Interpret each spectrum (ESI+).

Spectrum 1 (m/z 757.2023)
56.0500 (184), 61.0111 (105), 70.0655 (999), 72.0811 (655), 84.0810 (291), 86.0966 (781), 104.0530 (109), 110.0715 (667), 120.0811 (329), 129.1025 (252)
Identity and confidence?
By mass alone: 129.1025 C6H13N2O+, 120.0811 C8H10N+, 110.0715 C5H8N3+, 86.0966 C5H12N+, 84.0810 C5H10N+, 72.0811 C4H10N+, 70.0655 C4H8N+, 56.0500 C3H6N+. Commonly read as 120.0811 (phenylalanine immonium), 110.0715 (histidine immonium), 86.0966 (leucine or isoleucine immonium), though other structures fit. Retention time: 4.4 min.

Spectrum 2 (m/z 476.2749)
90.9767 (176), 120.9664 (244), 195.0035 (136, C3H9NaO6P+), 313.2734 (335, C19H37O3+ (C2H7NNaO4P lost)), 314.2776 (108), 341.2061 (100), 415.2221 (326, C19H37NaO6P+ (C2H7NO lost)), 433.2328 (999, C19H39NaO7P+ (C2H5N lost)), 434.2362 (222), 476.2751 (205, precursor)
What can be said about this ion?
Tentative composition C21H44NNaO7P+. A better scan would help confirm this. Retention time: 5.3 min.

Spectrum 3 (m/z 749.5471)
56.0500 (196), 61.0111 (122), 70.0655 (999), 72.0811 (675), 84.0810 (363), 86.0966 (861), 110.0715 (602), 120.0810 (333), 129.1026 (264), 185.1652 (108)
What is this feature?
By mass alone: 129.1026 C6H13N2O+, 120.0810 C8H10N+, 110.0715 C5H8N3+, 86.0966 C5H12N+, 84.0810 C5H10N+, 72.0811 C4H10N+, 70.0655 C4H8N+, 56.0500 C3H6N+. Commonly read as 120.0810 (phenylalanine immonium), 110.0715 (histidine immonium), 86.0966 (leucine or isoleucine immonium), though other structures fit. Retention time: 4.0 min.

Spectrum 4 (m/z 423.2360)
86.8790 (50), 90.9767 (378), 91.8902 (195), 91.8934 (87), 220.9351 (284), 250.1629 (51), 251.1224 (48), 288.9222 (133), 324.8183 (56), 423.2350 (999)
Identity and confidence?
Tentative composition C21H36NaO7+. This ion alone may not settle the call. Retention time: 3.5 min.

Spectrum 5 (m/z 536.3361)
60.0813 (42, C3H10N+), 86.0966 (154, C5H12N+), 104.1072 (721, C5H14NO+), 105.1107 (46), 184.0738 (999, C5H15NO4P+), 185.0773 (70), 518.3253 (52, C26H49NO7P+ (H2O lost))
What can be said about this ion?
Tentatively the lipid LPC 18:2;O (C26H50NO8P, [M+H]+). Retention time: 4.3 min.

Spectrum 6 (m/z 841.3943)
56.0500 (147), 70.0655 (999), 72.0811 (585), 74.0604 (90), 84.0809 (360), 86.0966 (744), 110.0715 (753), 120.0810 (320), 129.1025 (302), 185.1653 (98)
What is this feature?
By mass alone: 129.1025 C6H13N2O+, 120.0810 C8H10N+, 110.0715 C5H8N3+, 86.0966 C5H12N+, 84.0809 C5H10N+, 74.0604 C3H8NO+, 72.0811 C4H10N+, 70.0655 C4H8N+, 56.0500 C3H6N+. Commonly read as 120.0810 (phenylalanine immonium), 110.0715 (histidine immonium), 86.0966 (leucine or isoleucine immonium), though other structures fit. Retention time: 4.1 min.

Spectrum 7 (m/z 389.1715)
57.0704 (94, C4H9+), 71.0859 (167, C5H11+), 89.0599 (93, C4H9O2+), 149.0236 (999, C8H5O3+), 152.0709 (69, C8H10NO2+), 167.0345 (61, C8H7O4+), 194.0818 (113, C10H12NO3+ (C10H13NO3 lost)), 208.0968 (72, C11H14NO3+ (C9H11NO3 lost)), 217.1224 (87, C14H17O2+ (C6H8N2O4 lost)), 235.1331 (91, C14H19O3+ (C6H6N2O3 lost))
Identity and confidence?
Tentative composition C20H25N2O6+. Retention time: 3.5 min.

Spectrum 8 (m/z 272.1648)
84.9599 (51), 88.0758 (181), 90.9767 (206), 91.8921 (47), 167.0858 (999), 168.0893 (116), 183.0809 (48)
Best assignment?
By mass alone: 88.0758 C4H10NO+. Formula candidates: C17H22NO2+, score 0.33. Retention time: 3.6 min.

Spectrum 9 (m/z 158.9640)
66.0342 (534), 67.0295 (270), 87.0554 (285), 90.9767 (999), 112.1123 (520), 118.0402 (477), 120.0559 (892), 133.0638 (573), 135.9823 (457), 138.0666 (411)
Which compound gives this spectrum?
Reads as inorganic or metal-containing ion. A better scan would help confirm this. Retention time: 8.2 min.

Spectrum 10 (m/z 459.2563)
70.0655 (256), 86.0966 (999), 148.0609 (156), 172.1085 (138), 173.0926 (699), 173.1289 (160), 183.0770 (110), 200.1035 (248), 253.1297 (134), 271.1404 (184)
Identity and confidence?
By mass alone: 173.1289 C8H17N2O2+, 173.0926 C7H13N2O3+, 172.1085 C7H14N3O2+, 148.0609 C5H10NO4+, 86.0966 C5H12N+, 70.0655 C4H8N+. Commonly read as 86.0966 (leucine or isoleucine immonium), 70.0655 (proline immonium), though other structures fit. Formula candidates: C19H35N6O7+, score 0.20. Retention time: 0.8 min.

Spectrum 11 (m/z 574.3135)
86.0966 (166, C5H12N+), 104.1072 (999, C5H14NO+), 105.1108 (64), 142.9390 (470), 260.0327 (53), 391.2463 (163, C21H36NaO5+ (C5H14NO4P lost)), 454.2937 (141, C21H45NO7P+ (C5H5NaO2 lost)), 476.2757 (120, C21H44NNaO7P+ (C5H6O2 lost)), 515.2413 (82), 516.2427 (67)
What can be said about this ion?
Tentatively the lipid LPC 18:2;O2 (C26H50NO9P, [M+Na]+). This ion alone may not settle the call. Retention time: 3.9 min.

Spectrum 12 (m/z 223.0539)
163.0326 (42, C8H7N2S+ (C2H4O2 lost)), 206.0513 (999, C10H10N2OS+•), 207.0549 (103), 223.0538 (301, precursor)
Best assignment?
Tentative composition C10H11N2O2S+. The call may need more than this one scan. Retention time: 2.0 min.
Possible structures for C10H10N2O2S [M+H]+ (probability): N-(3-oxo-4H-1,4-benzothiazin-6-yl)acetamide, CC(=O)Nc1ccc2c(c1)NC(=O)CS2: 0.12; CC(=O)Nc1ccc2c(c1)SCC(=O)N2 (in silico): 0.06; not listed: 0.82

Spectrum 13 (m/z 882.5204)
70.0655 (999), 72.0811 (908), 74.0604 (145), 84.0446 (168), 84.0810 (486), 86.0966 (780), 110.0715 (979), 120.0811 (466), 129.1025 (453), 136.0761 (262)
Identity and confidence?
By mass alone: 136.0761 C8H10NO+, 129.1025 C6H13N2O+, 120.0811 C8H10N+, 110.0715 C5H8N3+, 86.0966 C5H12N+, 84.0810 C5H10N+, 84.0446 C4H6NO+, 74.0604 C3H8NO+, 72.0811 C4H10N+, 70.0655 C4H8N+. Commonly read as 136.0761 (tyrosine immonium), 120.0811 (phenylalanine immonium), 110.0715 (histidine immonium), though other structures fit. Retention time: 4.4 min.

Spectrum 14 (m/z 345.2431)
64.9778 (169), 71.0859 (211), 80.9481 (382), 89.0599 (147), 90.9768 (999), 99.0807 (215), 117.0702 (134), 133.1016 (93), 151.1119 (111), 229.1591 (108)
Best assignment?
Tentative composition C22H33O3+. Much of the strong signal is not assigned to this ion. Retention time: 5.2 min.

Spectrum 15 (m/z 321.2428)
57.0704 (107, C4H9+), 71.0859 (317, C5H11+), 89.0599 (177), 90.9766 (119), 91.0542 (110, C7H7+), 99.0805 (114, C6H11O+), 119.0858 (139, C9H11+), 184.8895 (216), 205.1592 (999, C14H21O+ (C6H12O2 lost)), 206.1624 (215)
What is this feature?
Likely formula C20H32O3 ([M+H]+, ion C20H33O3+). Retention time: 5.8 min.
Possible structures for C20H32O3 [M+H]+ (probability): CCC(C)(C)C(=O)OC1(C2=CCCCC2)CCC2C(O)CCC21: 0.30; CCC(C)(C)C(=O)OC1(C2=C(C)CCC2)CC2CCCC2C1O: 0.09; CCC(C)(C)C(=O)OC1(C2=CCC(C)CC2)CC2(O)CCC1C2: 0.08; 2-(4-oxo-1-adamantyl)butan-2-yl 2,2-dimethylbutanoate, CCC(C)(C)C(=O)OC(C)(CC)C12CC3CC(C1)C(=O)C(C3)C2: 0.05; not listed: 0.48

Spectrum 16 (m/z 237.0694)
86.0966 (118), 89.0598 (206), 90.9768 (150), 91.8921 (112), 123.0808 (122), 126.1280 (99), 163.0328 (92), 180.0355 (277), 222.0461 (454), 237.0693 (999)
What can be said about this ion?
Likely formula C11H12N2O2S ([M+H]+, ion C11H13N2O2S+). Retention time: 3.5 min.

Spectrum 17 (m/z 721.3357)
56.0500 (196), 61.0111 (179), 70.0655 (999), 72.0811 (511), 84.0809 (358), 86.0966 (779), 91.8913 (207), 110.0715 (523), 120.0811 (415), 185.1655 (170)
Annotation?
By mass alone: 120.0811 C8H10N+, 110.0715 C5H8N3+, 86.0966 C5H12N+, 84.0809 C5H10N+, 72.0811 C4H10N+, 70.0655 C4H8N+, 56.0500 C3H6N+. Commonly read as 120.0811 (phenylalanine immonium), 110.0715 (histidine immonium), 86.0966 (leucine or isoleucine immonium), though other structures fit. Retention time: 4.6 min.

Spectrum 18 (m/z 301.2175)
67.0547 (328, C5H7+), 69.0702 (362, C5H9+), 88.0758 (367), 89.0598 (419), 90.9767 (999), 107.0857 (316, C8H11+ (C12H18O2 lost)), 117.0700 (406, C9H9+ (C11H20O2 lost)), 131.0858 (613, C10H11+ (C10H18O2 lost)), 185.0965 (381, C13H13O+ (C7H16O lost)), 301.2164 (730, precursor)
What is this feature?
Tentative composition C20H29O2+. Retention time: 4.8 min.

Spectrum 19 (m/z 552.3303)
60.0813 (46, C3H10N+), 86.0966 (194, C5H12N+), 104.1071 (885, C5H14NO+), 105.1106 (50), 125.0001 (67, C2H6O4P+), 184.0737 (999, C5H15NO4P+), 185.0774 (42)
What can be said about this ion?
Tentatively the lipid LPC 18:2;O2 (C26H50NO9P, [M+H]+). Retention time: 4.0 min.

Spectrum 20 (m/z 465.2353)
70.0655 (163, C4H8N+), 72.0811 (150, C4H10N+), 89.0597 (250, C4H9O2+), 120.0811 (999, C8H10N+), 132.1023 (166, C6H14NO2+), 133.0863 (131, C6H13O3+), 141.0661 (124, C6H9N2O2+), 159.0764 (116, C6H11N2O3+), 187.0714 (104, C7H11N2O4+), 279.1693 (135)
What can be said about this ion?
Likely formula C22H32N4O7 ([M+H]+, ion C22H33N4O7+). Class: Polypeptides. A better scan would help confirm this. Retention time: 3.0 min.
Possible structures for C22H32N4O7 [M+H]+ (probability): CC(C)CC(NC(=O)CN)C(=O)NC(Cc1ccccc1)C(=O)NC(CCC(=O)O)C(=O)O (in silico): 0.13; CCC(C)C(NC(=O)CN)C(=O)NC(Cc1ccccc1)C(=O)NC(CCC(=O)O)C(=O)O (in silico): 0.03; not listed: 0.84

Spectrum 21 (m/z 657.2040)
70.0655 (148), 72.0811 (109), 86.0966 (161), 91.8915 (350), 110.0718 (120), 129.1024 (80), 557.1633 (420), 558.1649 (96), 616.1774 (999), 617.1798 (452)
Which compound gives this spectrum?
By mass alone: 129.1024 C6H13N2O+, 110.0718 C5H8N3+, 86.0966 C5H12N+, 72.0811 C4H10N+, 70.0655 C4H8N+. Commonly read as 86.0966 (leucine or isoleucine immonium), though other structures fit. Retention time: 4.6 min.

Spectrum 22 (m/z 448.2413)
70.0655 (246, C4H8N+), 72.0811 (999, C4H10N+), 84.0446 (157, C4H6NO+), 86.0967 (136, C5H12N+), 126.0553 (437, C6H8NO2+), 131.0818 (222, C5H11N2O2+), 159.0765 (341, C6H11N2O3+), 166.0863 (185, C9H12NO2+), 191.1028 (305, C7H15N2O4+), 246.1450 (145, C10H20N3O4+)
Best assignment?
Likely formula C18H33N5O8 ([M+H]+, ion C18H34N5O8+). A better scan would help confirm this. Retention time: 0.6 min.

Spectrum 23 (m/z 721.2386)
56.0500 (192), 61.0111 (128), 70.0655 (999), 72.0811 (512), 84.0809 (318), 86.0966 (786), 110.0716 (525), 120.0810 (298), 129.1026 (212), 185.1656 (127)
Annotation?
By mass alone: 129.1026 C6H13N2O+, 120.0810 C8H10N+, 110.0716 C5H8N3+, 86.0966 C5H12N+, 84.0809 C5H10N+, 72.0811 C4H10N+, 70.0655 C4H8N+, 56.0500 C3H6N+. Commonly read as 120.0810 (phenylalanine immonium), 110.0716 (histidine immonium), 86.0966 (leucine or isoleucine immonium), though other structures fit. Retention time: 4.5 min.

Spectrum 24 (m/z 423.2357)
69.0702 (75, C5H9+), 85.0286 (210, C4H5O2+), 90.9768 (176), 95.0856 (52, C7H11+), 220.9345 (93), 269.0995 (91, C11H18NaO6+ (C10H18O lost)), 277.2165 (155, C18H29O2+ (C3H7NaO5 lost)), 278.2205 (57), 295.2269 (74, C18H31O3+ (C3H5NaO4 lost)), 423.2356 (999, precursor)
What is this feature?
Tentative composition C21H36NaO7+. Retention time: 3.9 min.

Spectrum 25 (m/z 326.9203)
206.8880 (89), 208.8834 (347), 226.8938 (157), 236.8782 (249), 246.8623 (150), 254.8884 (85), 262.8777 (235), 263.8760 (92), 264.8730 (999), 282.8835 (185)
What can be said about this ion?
Reads as inorganic or metal-containing ion. Retention time: 8.5 min.

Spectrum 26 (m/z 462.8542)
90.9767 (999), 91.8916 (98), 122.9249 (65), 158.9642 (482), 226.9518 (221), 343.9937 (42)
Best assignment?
Likely salt cluster ion: C4H8O10Cl2Na6K+. Retention time: 8.3 min.

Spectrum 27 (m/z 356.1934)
72.0811 (275, C4H10N+), 86.0965 (230, C5H12N+), 110.0715 (561, C5H8N3+), 118.0865 (401, C5H12NO2+), 129.1025 (999, C6H13N2O+), 136.0761 (397, C8H10NO+), 156.0770 (629, C6H10N3O2+), 165.0549 (416, C9H9O3+ (C6H17N5O2 lost)), 175.1080 (959, C7H15N2O3+ (C8H11N3O2 lost)), 182.0817 (529, C9H12NO3+ (C6H14N4O2 lost))
Annotation?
[M+H]+ of C15H25N5O5; a weak lead is CC(C)CC(N)C(=O)NC(CO)C(=O)NC(Cc1cnc[nH]1)C(=O)O or something close to it. Class: Polypeptides. Retention time: 0.3 min.

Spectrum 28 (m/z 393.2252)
57.0704 (88, C4H9+), 71.0859 (85, C5H11+), 97.0652 (78, C6H9O+), 145.1748 (73), 149.0236 (630, C8H5O3+), 150.0270 (336), 193.8904 (68), 212.7752 (71), 375.2140 (176, C20H32NaO5+ (H2O lost)), 393.2253 (999, precursor)
What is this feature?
Likely formula C20H34O6 ([M+Na]+, ion C20H34NaO6+). Retention time: 3.8 min.
Possible structures for C20H34O6 [M+Na]+ (probability): 6-keto-PGF1a, CCCCCC(O)C=CC1C(O)CC(O)C1CC(=O)CCCCC(=O)O: 0.30; 19R-Hydroxy-PGE1, CC(O)CCCC(O)C=CC1C(O)CC(=O)C1CCCCCCC(=O)O: 0.08; CC1(O)CC23CC1CCC2C(C)(O)C1CC(O)C(C)(C)C1(O)C(O)C3O: 0.07; grayanotoxin III, CC1(O)CC23CC(O)C4(O)C(CC(O)C4(C)C)C(C)(O)C2CCC1C3O: 0.05; 19-hydroxyprostaglandin H1, CC(O)CCCC(O)C=CC1C2CC(OO2)C1CCCCCCC(=O)O: 0.03; not listed: 0.47

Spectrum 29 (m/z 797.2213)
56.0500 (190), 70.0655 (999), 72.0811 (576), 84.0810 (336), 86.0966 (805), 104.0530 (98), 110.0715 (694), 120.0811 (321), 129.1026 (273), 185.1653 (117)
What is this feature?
By mass alone: 129.1026 C6H13N2O+, 120.0811 C8H10N+, 110.0715 C5H8N3+, 86.0966 C5H12N+, 84.0810 C5H10N+, 72.0811 C4H10N+, 70.0655 C4H8N+, 56.0500 C3H6N+. Commonly read as 120.0811 (phenylalanine immonium), 110.0715 (histidine immonium), 86.0966 (leucine or isoleucine immonium), though other structures fit. Retention time: 4.0 min.

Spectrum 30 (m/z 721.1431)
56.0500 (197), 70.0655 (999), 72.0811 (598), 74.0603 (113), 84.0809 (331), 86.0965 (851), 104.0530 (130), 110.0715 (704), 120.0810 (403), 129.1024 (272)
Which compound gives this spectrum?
By mass alone: 129.1024 C6H13N2O+, 120.0810 C8H10N+, 110.0715 C5H8N3+, 86.0965 C5H12N+, 84.0809 C5H10N+, 74.0603 C3H8NO+, 72.0811 C4H10N+, 70.0655 C4H8N+, 56.0500 C3H6N+. Commonly read as 120.0810 (phenylalanine immonium), 110.0715 (histidine immonium), 86.0965 (leucine or isoleucine immonium), though other structures fit. Retention time: 4.4 min.

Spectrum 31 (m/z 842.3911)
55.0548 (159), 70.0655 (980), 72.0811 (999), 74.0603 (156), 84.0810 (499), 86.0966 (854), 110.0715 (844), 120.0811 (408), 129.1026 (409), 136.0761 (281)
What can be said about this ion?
By mass alone: 136.0761 C8H10NO+, 129.1026 C6H13N2O+, 120.0811 C8H10N+, 110.0715 C5H8N3+, 86.0966 C5H12N+, 84.0810 C5H10N+, 74.0603 C3H8NO+, 72.0811 C4H10N+, 70.0655 C4H8N+, 55.0548 C4H7+. Commonly read as 136.0761 (tyrosine immonium), 120.0811 (phenylalanine immonium), 110.0715 (histidine immonium), though other structures fit. Retention time: 3.9 min.

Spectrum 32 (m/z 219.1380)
82.9451 (129), 90.9768 (999), 91.0544 (290, C7H7+ (C7H12O2 lost)), 117.0701 (209, C9H9+ (C5H10O2 lost)), 131.0858 (147, C10H11+ (C4H8O2 lost)), 141.0701 (136, C11H9+ (C3H10O2 lost)), 157.1015 (160, C12H13+ (C2H6O2 lost)), 159.1169 (138, C12H15+ (C2H4O2 lost)), 183.1173 (173, C14H15+ (2 H2O lost)), 201.1282 (151, C14H17O+ (H2O lost))
Annotation?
Ion formula C14H19O2+; adduct and structure open. Retention time: 4.6 min.

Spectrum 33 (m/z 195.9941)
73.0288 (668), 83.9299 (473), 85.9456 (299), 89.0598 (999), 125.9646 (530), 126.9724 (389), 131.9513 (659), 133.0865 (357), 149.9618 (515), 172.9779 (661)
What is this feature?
Reads as inorganic or metal-containing ion. Retention time: 0.1 min.

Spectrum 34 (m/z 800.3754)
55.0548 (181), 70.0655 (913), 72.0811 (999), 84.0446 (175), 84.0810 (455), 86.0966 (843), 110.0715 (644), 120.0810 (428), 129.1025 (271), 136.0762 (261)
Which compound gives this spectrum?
By mass alone: 136.0762 C8H10NO+, 129.1025 C6H13N2O+, 120.0810 C8H10N+, 110.0715 C5H8N3+, 86.0966 C5H12N+, 84.0810 C5H10N+, 84.0446 C4H6NO+, 72.0811 C4H10N+, 70.0655 C4H8N+, 55.0548 C4H7+. Commonly read as 136.0762 (tyrosine immonium), 120.0810 (phenylalanine immonium), 110.0715 (histidine immonium), though other structures fit. Retention time: 4.2 min.

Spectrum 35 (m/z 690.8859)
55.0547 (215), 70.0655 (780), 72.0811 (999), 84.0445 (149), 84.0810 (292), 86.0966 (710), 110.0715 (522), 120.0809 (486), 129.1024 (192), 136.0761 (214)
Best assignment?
By mass alone: 136.0761 C8H10NO+, 129.1024 C6H13N2O+, 120.0809 C8H10N+, 110.0715 C5H8N3+, 86.0966 C5H12N+, 84.0810 C5H10N+, 84.0445 C4H6NO+, 72.0811 C4H10N+, 70.0655 C4H8N+, 55.0547 C4H7+. Commonly read as 136.0761 (tyrosine immonium), 120.0809 (phenylalanine immonium), 110.0715 (histidine immonium), though other structures fit. Retention time: 4.0 min.

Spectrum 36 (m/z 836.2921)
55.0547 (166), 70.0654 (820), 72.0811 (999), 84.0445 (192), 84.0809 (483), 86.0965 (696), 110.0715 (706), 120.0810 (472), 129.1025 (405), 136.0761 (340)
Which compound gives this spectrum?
By mass alone: 136.0761 C8H10NO+, 129.1025 C6H13N2O+, 120.0810 C8H10N+, 110.0715 C5H8N3+, 86.0965 C5H12N+, 84.0809 C5H10N+, 84.0445 C4H6NO+, 72.0811 C4H10N+, 70.0654 C4H8N+, 55.0547 C4H7+. Commonly read as 136.0761 (tyrosine immonium), 120.0810 (phenylalanine immonium), 110.0715 (histidine immonium), though other structures fit. Retention time: 4.0 min.

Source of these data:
Sample origin: Homo sapiens
MS platform: Q Exactive
Preparation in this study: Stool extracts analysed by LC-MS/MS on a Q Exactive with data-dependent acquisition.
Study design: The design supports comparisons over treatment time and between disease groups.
This injection: material: feces; clinical group: inflammatory bowel disease; time: week 2
Project: Untargeted Metabolomics Samples UCSD
